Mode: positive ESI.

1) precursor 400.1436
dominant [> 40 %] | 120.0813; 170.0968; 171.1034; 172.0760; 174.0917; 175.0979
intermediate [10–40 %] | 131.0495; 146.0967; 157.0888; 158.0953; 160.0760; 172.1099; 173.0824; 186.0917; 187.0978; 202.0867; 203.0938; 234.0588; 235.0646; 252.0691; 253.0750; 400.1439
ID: Low-mass fragments fit 146.0967 C10H12N+, 120.0813 C8H10N+. No confident formula. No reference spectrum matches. It comes off at 1197 s.

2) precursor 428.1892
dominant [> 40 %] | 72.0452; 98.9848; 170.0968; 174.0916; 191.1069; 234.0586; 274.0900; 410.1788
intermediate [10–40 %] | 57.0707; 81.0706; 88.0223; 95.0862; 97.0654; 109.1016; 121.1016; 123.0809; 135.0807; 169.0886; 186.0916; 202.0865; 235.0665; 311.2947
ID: Tentative formulas, best first: C24H30NO4S+ 0.85. Assuming C24H30NO4S+: fragment formulas: 410.1788 C24H28NO3S+, 274.0900 C15H16NO2S+, 234.0586 C12H12NO2S+, 202.0865 C12H12NO2+, 191.1069 C12H15O2+, 186.0916 C12H12NO+, 135.0807 C9H11O+, 123.0809 C8H11O+, 121.1016 C9H13+, 109.1016 C8H13+, 97.0654 C6H9O+, 95.0862 C7H11+, 88.0223 C3H6NS+, 81.0706 C6H9+, 72.0452 C3H6NO+, 57.0707 C4H9+. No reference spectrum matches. It comes off at 1197 s.

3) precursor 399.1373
dominant [> 40 %] | 120.0812 [C8H10N+]; 170.0967; 171.1038; 172.0760 [C11H10NO+]; 174.0917; 399.1379 [C21H23N2O4S+ precursor]
intermediate [10–40 %] | 131.0494 [C9H7O+]; 146.0967 [C10H12N+]; 157.0889 [C11H11N+•]; 175.0978; 186.0918 [C12H12NO+]; 187.0979 [C9H15O4+]; 202.0866 [C12H12NO2+]; 203.0937; 234.0586 [C12H12NO2S+]; 235.0645; 252.0690
minor [≤ 10 %] | 173.0824 [C8H13O4+]; 253.0745; 353.1328 [C20H21N2O2S+ loss of CH2O2]; 356.0954 [C19H18NO4S+ loss of C2H5N]; 384.1140
ID: [M+H]+ of C21H22N2O4S; best candidate, uncertain: CN(C)c1cccc2c(S(=O)(=O)NC(Cc3ccccc3)C(=O)O)cccc12. (p = 0.54). It comes off at 1197 s.
Candidates for C21H22N2O4S [M+H]+, with the chance of each: CN(C)c1cccc2c(S(=O)(=O)NC(Cc3ccccc3)C(=O)O)cccc12, p=0.54; none of these, p=0.46

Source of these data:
Source given for the study: environmental samples
This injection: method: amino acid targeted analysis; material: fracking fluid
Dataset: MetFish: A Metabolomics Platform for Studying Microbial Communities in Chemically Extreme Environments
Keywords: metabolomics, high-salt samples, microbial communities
